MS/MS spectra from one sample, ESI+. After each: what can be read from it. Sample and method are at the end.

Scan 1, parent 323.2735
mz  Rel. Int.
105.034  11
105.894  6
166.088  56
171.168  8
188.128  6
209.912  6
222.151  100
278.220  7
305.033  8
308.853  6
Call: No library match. Candidate ion formulas, none certain: C19H35N2O2+ 0.08. RT 0.2 min.

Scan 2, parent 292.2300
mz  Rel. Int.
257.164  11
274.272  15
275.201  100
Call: Ion formula C18H30NO2+; adduct and structure open. This scan alone may not settle the call. Estimated probability 0.98. RT 0.5 min.
Peak formulas, by exact mass: 275.201 C18H27O2+ (NH3 lost)

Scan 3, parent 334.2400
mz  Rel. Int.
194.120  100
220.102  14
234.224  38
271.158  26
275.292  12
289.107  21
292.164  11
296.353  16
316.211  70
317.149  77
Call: Tentative composition C20H32NO3+. RT 0.6 min.

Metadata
Sample origin: Mus musculus
MS platform: LTQ Orbitrap Velos
Preparation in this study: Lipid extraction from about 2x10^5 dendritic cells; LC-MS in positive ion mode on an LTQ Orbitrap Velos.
Sample metadata: treatment: West Nile virus wild type (WNV-NY); material: dendritic cells; time: 12 h; method: lipidomics, positive mode, LTQ Orbitrap Velos
Project: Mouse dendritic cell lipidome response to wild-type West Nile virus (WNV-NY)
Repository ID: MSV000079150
